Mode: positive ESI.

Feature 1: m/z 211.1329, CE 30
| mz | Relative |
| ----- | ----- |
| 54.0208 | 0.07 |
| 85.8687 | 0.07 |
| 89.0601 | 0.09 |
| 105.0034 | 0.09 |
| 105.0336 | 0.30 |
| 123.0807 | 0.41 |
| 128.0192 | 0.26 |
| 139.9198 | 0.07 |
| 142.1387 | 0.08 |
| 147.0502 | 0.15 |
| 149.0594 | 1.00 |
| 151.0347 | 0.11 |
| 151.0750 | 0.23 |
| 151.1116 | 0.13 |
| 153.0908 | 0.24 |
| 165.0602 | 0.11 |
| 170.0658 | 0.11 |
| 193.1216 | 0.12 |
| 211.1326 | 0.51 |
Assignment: Ion C12H19O3+, likely [M+H]+ of C12H18O3; structure open. Eluted at 16.0 min.
Fragment ions: m/z 105.0336 C7H5O+ (loss of C5H14O2) | m/z 123.0807 C8H11O+ (loss of C4H8O2) | m/z 149.0594 C9H9O2+ (loss of C3H10O) | m/z 151.0750 C9H11O2+ (loss of C3H8O) | m/z 151.1116 C10H15O+ (loss of C2H4O2) | m/z 153.0908 C9H13O2+ (loss of C3H6O) | m/z 211.1326 C12H19O3+ precursor

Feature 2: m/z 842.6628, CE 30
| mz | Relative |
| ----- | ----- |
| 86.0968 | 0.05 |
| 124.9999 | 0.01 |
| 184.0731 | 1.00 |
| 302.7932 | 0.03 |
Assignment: Ion C48H93NO8P+, likely [M+H]+ of C48H92NO8P; structure open. Likely class: Glycerophospholipids. Eluted at 16.0 min.
Fragment ions: m/z 86.0968 C5H12N+ | m/z 184.0731 C5H15NO4P+

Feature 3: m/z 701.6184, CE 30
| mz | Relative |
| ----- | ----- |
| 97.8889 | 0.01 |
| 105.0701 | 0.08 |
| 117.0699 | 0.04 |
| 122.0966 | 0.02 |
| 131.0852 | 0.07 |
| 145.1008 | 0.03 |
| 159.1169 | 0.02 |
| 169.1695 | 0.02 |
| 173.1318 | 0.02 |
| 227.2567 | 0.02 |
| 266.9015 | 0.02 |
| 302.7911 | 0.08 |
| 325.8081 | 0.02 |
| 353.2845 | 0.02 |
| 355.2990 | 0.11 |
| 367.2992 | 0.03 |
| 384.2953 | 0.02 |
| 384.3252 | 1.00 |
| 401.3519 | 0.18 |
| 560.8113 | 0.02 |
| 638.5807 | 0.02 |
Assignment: Ion formula probably C44H81N2O4+. Likely class: Fatty Acyls. Eluted at 15.9 min.
Possible structures for C44H80N2O4 [M+H]+ (probability): CCCCCCC(O)CCCCCCCCCCC(=O)NCc1cccc(CNC(=O)CCCCCCCCCCC(O)CCCCCC)c1: 50% | other: 50%
Fragment ions: m/z 105.0701 C8H9+ | m/z 117.0699 C9H9+ | m/z 131.0852 C10H11+

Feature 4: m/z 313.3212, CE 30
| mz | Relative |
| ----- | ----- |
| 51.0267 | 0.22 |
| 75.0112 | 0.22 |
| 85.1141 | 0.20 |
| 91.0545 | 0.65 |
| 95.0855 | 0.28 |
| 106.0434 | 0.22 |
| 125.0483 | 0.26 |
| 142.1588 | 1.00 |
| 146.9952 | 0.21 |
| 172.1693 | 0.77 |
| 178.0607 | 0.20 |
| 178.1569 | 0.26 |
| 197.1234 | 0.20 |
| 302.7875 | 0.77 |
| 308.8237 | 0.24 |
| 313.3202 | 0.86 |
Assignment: No confident match or formula. The spectrum may be mixed. Eluted at 16.0 min.

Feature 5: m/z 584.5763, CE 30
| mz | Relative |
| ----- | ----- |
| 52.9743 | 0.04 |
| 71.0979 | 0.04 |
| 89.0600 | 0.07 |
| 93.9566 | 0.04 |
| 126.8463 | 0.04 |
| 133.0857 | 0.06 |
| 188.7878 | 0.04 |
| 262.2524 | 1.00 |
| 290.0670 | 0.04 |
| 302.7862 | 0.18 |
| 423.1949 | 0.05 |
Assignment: Ion formula probably C40H74NO+. This ion alone may not settle the call. Eluted at 15.9 min.

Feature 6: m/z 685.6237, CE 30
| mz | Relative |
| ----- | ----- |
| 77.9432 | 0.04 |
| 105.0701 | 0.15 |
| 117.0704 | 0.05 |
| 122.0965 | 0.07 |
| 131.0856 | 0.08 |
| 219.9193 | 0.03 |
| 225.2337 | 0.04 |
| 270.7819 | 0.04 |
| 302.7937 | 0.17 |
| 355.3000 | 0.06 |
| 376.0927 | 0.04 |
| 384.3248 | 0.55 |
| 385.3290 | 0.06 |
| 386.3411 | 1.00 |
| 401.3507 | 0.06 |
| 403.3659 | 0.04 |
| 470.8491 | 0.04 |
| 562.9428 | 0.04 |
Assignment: Tentative formulas, best first: C42H86O4P+ (51% of fragment height). Eluted at 16.0 min.

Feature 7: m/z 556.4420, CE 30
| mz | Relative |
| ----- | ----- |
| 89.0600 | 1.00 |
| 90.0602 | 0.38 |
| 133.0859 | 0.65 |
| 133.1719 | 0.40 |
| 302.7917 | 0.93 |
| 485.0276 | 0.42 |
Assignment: Ion formula probably C28H62NO9+. This scan alone may not settle the call. Much of the strong signal is not assigned to this ion. Eluted at 15.9 min.

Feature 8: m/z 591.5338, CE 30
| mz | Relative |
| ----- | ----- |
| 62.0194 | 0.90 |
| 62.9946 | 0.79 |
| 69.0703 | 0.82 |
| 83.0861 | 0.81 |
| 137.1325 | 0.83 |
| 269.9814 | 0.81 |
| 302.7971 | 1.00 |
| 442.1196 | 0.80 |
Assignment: Ion formula probably C38H71O4+. Much of the strong signal is not assigned to this ion. Eluted at 15.9 min.

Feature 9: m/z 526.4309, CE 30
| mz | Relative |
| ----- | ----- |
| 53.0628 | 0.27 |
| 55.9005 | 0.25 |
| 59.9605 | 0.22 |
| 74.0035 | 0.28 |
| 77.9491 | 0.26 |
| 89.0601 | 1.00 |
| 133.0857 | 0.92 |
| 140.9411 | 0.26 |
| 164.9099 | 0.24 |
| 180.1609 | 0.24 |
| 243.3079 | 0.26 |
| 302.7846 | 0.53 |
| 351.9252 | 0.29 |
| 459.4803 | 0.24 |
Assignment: Not annotated. Eluted at 16.0 min.

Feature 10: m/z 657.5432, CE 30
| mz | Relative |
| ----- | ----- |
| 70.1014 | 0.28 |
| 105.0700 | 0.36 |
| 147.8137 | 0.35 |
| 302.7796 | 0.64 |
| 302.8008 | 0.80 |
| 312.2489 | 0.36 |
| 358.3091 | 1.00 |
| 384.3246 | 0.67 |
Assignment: Ion formula probably C40H74NaO5+. This ion alone may not settle the call. Much of the strong signal is not assigned to this ion. Eluted at 15.9 min.

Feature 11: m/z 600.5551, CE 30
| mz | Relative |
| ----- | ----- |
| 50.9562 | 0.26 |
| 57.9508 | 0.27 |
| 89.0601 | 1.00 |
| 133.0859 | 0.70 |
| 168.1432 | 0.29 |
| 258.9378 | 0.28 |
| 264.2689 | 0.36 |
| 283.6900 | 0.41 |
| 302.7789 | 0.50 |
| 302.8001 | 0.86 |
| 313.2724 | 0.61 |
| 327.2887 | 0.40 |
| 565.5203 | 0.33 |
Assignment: Ion formula probably C36H74NO5+. Eluted at 15.9 min.

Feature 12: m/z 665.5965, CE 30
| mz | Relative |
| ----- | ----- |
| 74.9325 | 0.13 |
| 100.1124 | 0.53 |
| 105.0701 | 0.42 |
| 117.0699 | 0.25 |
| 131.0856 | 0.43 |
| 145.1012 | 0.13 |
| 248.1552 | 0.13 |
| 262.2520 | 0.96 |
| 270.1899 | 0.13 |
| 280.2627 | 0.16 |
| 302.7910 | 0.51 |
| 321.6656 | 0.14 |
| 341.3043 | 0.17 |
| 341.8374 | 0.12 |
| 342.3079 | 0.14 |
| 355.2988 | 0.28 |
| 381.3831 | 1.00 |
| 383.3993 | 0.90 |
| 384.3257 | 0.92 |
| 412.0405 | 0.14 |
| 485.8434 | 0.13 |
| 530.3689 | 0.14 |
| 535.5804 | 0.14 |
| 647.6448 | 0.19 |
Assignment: No confident match or formula. Eluted at 15.9 min.

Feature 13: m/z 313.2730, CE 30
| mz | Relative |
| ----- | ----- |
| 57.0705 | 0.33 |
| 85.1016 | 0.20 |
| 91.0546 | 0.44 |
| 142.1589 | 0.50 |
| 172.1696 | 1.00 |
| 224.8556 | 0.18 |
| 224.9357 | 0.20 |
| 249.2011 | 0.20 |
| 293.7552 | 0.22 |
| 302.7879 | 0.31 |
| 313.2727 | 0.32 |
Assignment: Unknown. The spectrum may be mixed. Eluted at 15.9 min.

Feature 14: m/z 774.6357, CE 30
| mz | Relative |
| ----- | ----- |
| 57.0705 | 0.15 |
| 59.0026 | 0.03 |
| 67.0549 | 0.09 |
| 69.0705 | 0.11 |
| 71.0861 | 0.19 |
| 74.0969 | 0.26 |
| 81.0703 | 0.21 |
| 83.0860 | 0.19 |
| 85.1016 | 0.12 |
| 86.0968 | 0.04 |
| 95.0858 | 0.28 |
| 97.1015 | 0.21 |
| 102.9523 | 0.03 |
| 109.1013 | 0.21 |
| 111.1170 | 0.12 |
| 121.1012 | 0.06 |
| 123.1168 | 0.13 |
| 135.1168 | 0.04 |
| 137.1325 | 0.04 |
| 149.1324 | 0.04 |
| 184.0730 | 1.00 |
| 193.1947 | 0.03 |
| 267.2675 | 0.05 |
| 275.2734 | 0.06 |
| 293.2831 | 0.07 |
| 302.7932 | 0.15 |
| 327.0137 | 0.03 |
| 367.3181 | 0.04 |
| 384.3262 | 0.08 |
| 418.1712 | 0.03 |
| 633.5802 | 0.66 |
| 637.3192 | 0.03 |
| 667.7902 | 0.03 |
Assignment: Unknown. The spectrum may be mixed. Eluted at 15.9 min.

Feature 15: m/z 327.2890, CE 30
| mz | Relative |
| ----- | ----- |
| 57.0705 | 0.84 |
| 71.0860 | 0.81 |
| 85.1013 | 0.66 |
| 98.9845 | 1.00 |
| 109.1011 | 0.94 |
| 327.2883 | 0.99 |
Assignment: Ion formula probably C20H39O3+. Eluted at 15.9 min.
Fragment ions: m/z 57.0705 C4H9+ | m/z 71.0860 C5H11+ | m/z 85.1013 C6H13+ | m/z 109.1011 C8H13+ | m/z 327.2883 C20H39O3+ precursor

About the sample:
MS platform: Thermo Q Exactive HF-X Orbitrap
Run type: pooled QC
Method: data-dependent MS2, positive mode
Run details: material: Hep3B Cells; chromatography: Reversed phase; Thermo Accucore C30 (150 x 2.1mm,2.6um)
Study: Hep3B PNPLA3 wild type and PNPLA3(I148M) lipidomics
